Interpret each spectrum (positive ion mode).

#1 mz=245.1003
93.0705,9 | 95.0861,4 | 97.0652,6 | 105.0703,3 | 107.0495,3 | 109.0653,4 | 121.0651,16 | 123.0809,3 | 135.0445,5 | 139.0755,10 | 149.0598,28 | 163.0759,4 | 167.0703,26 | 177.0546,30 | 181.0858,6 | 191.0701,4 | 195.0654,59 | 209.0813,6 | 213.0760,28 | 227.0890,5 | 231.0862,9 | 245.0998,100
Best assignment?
Fragments with one fitting formula: 121.0651 C8H9O+, 109.0653 C7H9O+, 107.0495 C7H7O+, 105.0703 C8H9+, 95.0861 C7H11+, 93.0705 C7H9+. It comes off at 2.7 min.

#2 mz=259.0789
81.0341,100 (C5H5O+ (loss of C4H11NaO6)) | 99.0446,47 (C5H7O2+ (loss of C4H9NaO5)) | 197.0810,71 | 259.0792,36 (precursor)
Which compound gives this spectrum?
Ion formula probably C9H16NaO7+. This ion alone may not settle the call. Confidence 0.73. It comes off at 2.7 min.

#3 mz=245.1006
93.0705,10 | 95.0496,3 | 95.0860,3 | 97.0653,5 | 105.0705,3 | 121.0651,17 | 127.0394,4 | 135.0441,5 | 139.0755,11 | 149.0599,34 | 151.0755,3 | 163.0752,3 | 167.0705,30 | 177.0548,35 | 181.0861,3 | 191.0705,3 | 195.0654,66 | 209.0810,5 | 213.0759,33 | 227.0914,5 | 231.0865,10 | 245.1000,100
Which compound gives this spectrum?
Neutral losses: CH4O to 213.0759. Fragments with one fitting formula: 127.0394 C6H7O3+, 121.0651 C8H9O+, 97.0653 C6H9O+, 93.0705 C7H9+. It comes off at 2.7 min.

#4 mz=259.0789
81.0342,100 (C5H5O+ (loss of C4H11NaO6)) | 99.0446,46 (C5H7O2+ (loss of C4H9NaO5)) | 197.0810,75 | 259.0790,38 (precursor)
Identity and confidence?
Ion C9H16NaO7+, likely [M+Na]+ of C9H16O7; structure open. This ion alone may not settle the call. Confidence 0.75. It comes off at 2.8 min.

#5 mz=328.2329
87.0447,12 (C4H7O2+) | 89.0603,23 (C4H9O2+) | 99.0446,13 (C5H7O2+) | 103.0395,100 (C4H7O3+) | 103.0758,18 (C5H11O2+) | 133.0861,17 (C6H13O3+ (loss of C8H21NO4)) | 147.0654,8 (C6H11O4+ (loss of C8H23NO3)) | 163.0965,8 (C7H15O4+ (loss of C7H19NO3)) | 177.1124,5 (C8H17O4+ (loss of C6H17NO3)) | 191.0914,6 | 235.1176,7 | 265.1288,20 | 283.1753,20 (C12H27O7+ (loss of C2H7N)) | 311.1385,5
Identity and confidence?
Ion C14H34NO7+, likely [M+NH4]+ of C14H30O7; structure open. Class: Organooxygen compounds. Confidence 0.89. It comes off at 2.8 min.

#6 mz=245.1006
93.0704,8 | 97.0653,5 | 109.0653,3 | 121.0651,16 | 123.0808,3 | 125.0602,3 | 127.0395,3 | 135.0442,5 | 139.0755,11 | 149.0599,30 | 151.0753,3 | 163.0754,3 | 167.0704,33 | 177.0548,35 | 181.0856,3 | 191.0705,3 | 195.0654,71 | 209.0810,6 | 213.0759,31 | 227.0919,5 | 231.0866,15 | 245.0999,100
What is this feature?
Neutral losses: CH4O to 213.0759. Fragments with one fitting formula: 121.0651 C8H9O+, 97.0653 C6H9O+, 93.0704 C7H9+. It comes off at 2.9 min.

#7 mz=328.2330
87.0447,12 (C4H7O2+) | 89.0603,12 (C4H9O2+) | 103.0394,100 (C4H7O3+) | 103.0758,18 (C5H11O2+) | 133.0861,9 (C6H13O3+ (loss of C8H21NO4)) | 147.0653,7 (C6H11O4+ (loss of C8H23NO3)) | 163.0965,7 (C7H15O4+ (loss of C7H19NO3)) | 191.0915,6 | 235.1177,6 | 265.1284,21 | 283.1752,9 (C12H27O7+ (loss of C2H7N)) | 311.1360,5
What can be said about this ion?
Ion C14H34NO7+, likely [M+NH4]+ of C14H30O7; structure open. Class: Organooxygen compounds. Confidence 0.86. It comes off at 3.0 min.

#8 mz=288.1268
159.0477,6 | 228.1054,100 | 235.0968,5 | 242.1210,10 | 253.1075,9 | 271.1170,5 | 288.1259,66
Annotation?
Neutral losses: CH2O2 to 242.1210, C2H4O2 to 228.1054. Ranked ion formulas (unconfirmed): C13H22NO4S+ (59% of fragment height). Top candidate: [M+H]+ of C13H21NO4S. Under C13H22NO4S+: fragments: 242.1210 C12H20NO2S+, 228.1054 C11H18NO2S+, 159.0477 C7H11O2S+. It comes off at 3.0 min.

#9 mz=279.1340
84.0813,2 (C5H10N+ (loss of C9H9NO4)) | 147.0920,3 (C9H11N2+ (loss of C5H8O4)) | 235.1441,14 (C13H19N2O2+ (loss of CO2)) | 237.1310,2 | 261.0812,2 | 261.1237,50 (C14H17N2O3+ (loss of H2O)) | 279.1346,100 (precursor)
Annotation?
Ion formula probably C14H19N2O4+. Confidence 0.84. It comes off at 3.0 min.

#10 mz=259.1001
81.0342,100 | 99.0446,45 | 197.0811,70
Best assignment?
Ranked ion formulas (unconfirmed): C12H19O4S+ (91% of fragment height). Top candidate: [M+H]+ of C12H18O4S. Under C12H19O4S+: peaks explained: 197.0811 C10H13O4+, 99.0446 C5H7O2+, 81.0342 C5H5O+. It comes off at 3.1 min.

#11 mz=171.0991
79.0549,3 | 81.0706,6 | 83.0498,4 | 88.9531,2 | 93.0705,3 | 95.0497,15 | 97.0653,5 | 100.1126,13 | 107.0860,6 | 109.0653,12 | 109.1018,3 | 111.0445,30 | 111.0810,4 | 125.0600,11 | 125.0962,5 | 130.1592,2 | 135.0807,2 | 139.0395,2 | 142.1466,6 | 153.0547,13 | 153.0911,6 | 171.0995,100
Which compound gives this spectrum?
Fragments with one fitting formula: 125.0600 C7H9O2+, 111.0445 C6H7O2+, 97.0653 C6H9O+, 95.0497 C6H7O+. It comes off at 3.1 min.

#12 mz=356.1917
85.0292,10 (C4H5O2+) | 87.0447,56 (C4H7O2+) | 89.0603,26 (C4H9O2+) | 99.0449,26 (C5H7O2+) | 101.0604,11 (C5H9O2+) | 103.0395,100 (C4H7O3+) | 103.0760,17 (C5H11O2+) | 130.1595,16 | 133.0865,15 (C6H13O3+) | 173.0964,10 (C12H13O+ (loss of C2H17NO8)) | 257.0822,10 | 257.1171,11 | 265.1283,40 (C11H21O7+ (loss of C3H9NO2)) | 275.0917,19 | 293.1028,18 | 303.0870,17 | 303.1234,13 | 311.1336,16 (C12H23O9+ (loss of C2H7N)) | 321.0989,26 | 321.1354,15 | 338.1248,21 | 339.1089,24
Annotation?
Ion C14H30NO9+, likely [M+NH4]+ of C14H26O9; structure open. Confidence 0.76. It comes off at 3.1 min.
Candidates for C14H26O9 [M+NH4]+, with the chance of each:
  CCOC(=O)COCCOCCOCCOCCOCC(=O)O 21%
  other 79%

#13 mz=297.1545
87.0447,42 (C4H7O2+) | 89.0603,84 (C4H9O2+) | 103.0395,100 (C4H7O3+ (loss of C8H18O5)) | 119.0860,22 (C9H11+ (loss of C3H14O8)) | 131.0707,22 (C6H11O3+ (loss of C6H14O5)) | 133.0863,32 (C6H13O3+ (loss of C6H12O5)) | 145.1012,20 (C11H13+ (loss of CH12O8)) | 159.0803,21 (C11H11O+ (loss of CH14O7)) | 161.0962,21 (C11H13O+ (loss of CH12O7)) | 177.0913,22 (C11H13O2+ (loss of CH12O6)) | 187.1117,20 | 191.0704,22 | 205.0862,24 | 215.1065,21 | 219.1021,21 | 233.0444,24 | 233.0809,43 | 233.1183,22 | 251.0922,23 | 279.0861,35 | 279.1331,25 | 280.1194,25
What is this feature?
Ion formula probably C12H25O8+. Confidence 0.70. It comes off at 3.1 min.

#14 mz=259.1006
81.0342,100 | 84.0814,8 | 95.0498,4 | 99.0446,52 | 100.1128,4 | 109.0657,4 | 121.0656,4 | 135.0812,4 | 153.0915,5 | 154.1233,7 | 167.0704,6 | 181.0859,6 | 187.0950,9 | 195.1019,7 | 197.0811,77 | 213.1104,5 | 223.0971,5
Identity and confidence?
Fragments with one fitting formula: 99.0446 C5H7O2+, 81.0342 C5H5O+. Ranked ion formulas (unconfirmed): C12H19O4S+ (77% of fragment height). It comes off at 3.1 min.

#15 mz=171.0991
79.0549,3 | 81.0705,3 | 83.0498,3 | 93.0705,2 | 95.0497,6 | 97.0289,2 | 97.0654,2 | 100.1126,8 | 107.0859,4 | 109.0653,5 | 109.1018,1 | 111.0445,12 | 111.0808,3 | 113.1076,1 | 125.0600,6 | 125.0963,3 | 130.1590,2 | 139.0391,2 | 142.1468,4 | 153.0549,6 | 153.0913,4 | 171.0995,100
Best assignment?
Fragments with one fitting formula: 125.0600 C7H9O2+, 113.1076 C6H13N2+, 111.0445 C6H7O2+, 97.0654 C6H9O+, 97.0289 C5H5O2+, 95.0497 C6H7O+. It comes off at 3.2 min.

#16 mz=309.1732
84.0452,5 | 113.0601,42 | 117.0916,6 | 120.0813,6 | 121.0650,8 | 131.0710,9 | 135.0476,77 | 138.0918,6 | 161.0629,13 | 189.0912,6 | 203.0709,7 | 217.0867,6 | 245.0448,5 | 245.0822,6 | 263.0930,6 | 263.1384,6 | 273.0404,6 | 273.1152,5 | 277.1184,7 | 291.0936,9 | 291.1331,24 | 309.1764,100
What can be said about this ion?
Fragments with one fitting formula: 138.0918 C8H12NO+, 131.0710 C6H11O3+, 121.0650 C8H9O+, 120.0813 C8H10N+, 117.0916 C6H13O2+. It comes off at 3.3 min.

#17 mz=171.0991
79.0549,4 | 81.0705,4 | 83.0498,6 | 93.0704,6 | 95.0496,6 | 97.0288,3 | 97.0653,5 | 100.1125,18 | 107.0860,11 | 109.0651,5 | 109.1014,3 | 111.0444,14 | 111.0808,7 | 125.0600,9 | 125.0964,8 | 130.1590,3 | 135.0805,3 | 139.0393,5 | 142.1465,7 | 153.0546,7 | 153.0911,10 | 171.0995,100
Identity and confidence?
Fragments with one fitting formula: 125.0600 C7H9O2+, 111.0444 C6H7O2+, 97.0653 C6H9O+, 97.0288 C5H5O2+, 95.0496 C6H7O+. It comes off at 3.3 min.

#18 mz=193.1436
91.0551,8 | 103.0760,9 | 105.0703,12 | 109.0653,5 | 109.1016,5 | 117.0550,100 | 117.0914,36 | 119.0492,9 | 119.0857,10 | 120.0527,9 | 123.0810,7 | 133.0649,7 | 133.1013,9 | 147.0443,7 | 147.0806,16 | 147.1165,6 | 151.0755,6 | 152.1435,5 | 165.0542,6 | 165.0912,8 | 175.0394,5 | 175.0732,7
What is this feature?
Ion C9H21O4+, likely [M+H]+ of C9H20O4; structure open. It comes off at 3.3 min.

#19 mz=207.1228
91.0548,8 (C7H7+ (loss of C2H12O5)) | 93.0703,6 (C7H9+ (loss of C2H10O5)) | 95.0496,7 (C6H7O+ (loss of C3H12O4)) | 103.0758,23 (C5H11O2+ (loss of C4H8O3)) | 105.0703,12 (C8H9+ (loss of CH10O5)) | 117.0915,17 (C6H13O2+ (loss of C3H6O3)) | 119.0858,16 | 131.0705,100 (C6H11O3+ (loss of C3H8O2)) | 133.0652,9 | 133.1015,10 | 143.0858,6 | 147.0443,6 | 147.0807,14 | 161.0595,16 | 161.0961,19 | 161.1325,6 | 165.0910,8 | 179.0704,7 | 189.0181,8 | 189.0527,9 | 189.0885,14 | 189.1393,7
What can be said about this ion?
Ion formula probably C9H19O5+. Confidence 0.79. It comes off at 3.3 min.
Candidates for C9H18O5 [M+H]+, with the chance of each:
  2-(2-hydroxypropoxy)propyl 2-hydroxypropanoate, CC(O)COC(C)COC(=O)C(C)O 13%
  CC(O)COCC(C)OC(=O)C(C)O (in silico) 5%
  other 82%

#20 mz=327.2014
89.0603,100 (C4H9O2+) | 133.0861,60 (C6H13O3+ (loss of C8H18O5)) | 177.1123,11 (C8H17O4+ (loss of C6H14O4)) | 327.1994,8 (precursor)
What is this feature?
[M+H]+ of C14H30O8; a weak lead is heptaethylene glycol, OCCOCCOCCOCCOCCOCCOCCO or something close to it. Confidence 0.70. It comes off at 3.3 min.
Candidates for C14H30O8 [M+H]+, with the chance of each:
  heptaethylene glycol, OCCOCCOCCOCCOCCOCCOCCO 14%
  other 86%

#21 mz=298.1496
87.0446,5 (C4H7O2+) | 89.0603,8 (C4H9O2+) | 103.0395,16 (C4H7O3+ (loss of C7H17NO5)) | 103.0758,21 (C5H11O2+ (loss of C6H13NO6)) | 117.0550,100 (C5H9O3+ (loss of C6H15NO5)) | 161.0810,5 (C7H13O4+ (loss of C4H11NO4)) | 223.1176,6 (C9H19O6+ (loss of C2H5NO2))
What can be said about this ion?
[M+NH4]+ of C11H20O8; best candidate, uncertain: COC(=O)COCCOCCOCCOCC(=O)O. Confidence 0.57. It comes off at 3.4 min.
Candidates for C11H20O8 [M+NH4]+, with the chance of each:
  COC(=O)COCCOCCOCCOCC(=O)O 57%
  other 43%

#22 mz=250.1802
91.0548,46 (C7H7+ (loss of C8H17NO2)) | 136.1122,2 (C9H14N+ (loss of C6H10O2)) | 158.1177,20 (C8H16NO2+ (loss of C7H8)) | 204.1024,2 | 232.0596,4 | 232.0955,5 | 232.1328,3 | 232.1689,2 | 250.1802,100 (precursor)
Identity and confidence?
Ion C15H24NO2+, likely [M]+ of C15H24NO2; structure open. Confidence 0.87. It comes off at 3.4 min.
Candidates, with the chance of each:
  C[N+](C)(CCCCCC(=O)O)Cc1ccccc1 as [M]+ (in silico) 21%
  8-(benzylamino)octanoic acid, O=C(O)CCCCCCCNCc1ccccc1 as [M+H]+ 3%
  other 76%

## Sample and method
Source given for the study: environmental samples
Instrument: Q Exactive
Preparation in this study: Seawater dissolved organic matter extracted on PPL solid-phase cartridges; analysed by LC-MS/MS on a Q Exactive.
Extract: PPL solid phase extraction
Material: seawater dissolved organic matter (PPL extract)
Setting: coastal survey (SMART)
Title: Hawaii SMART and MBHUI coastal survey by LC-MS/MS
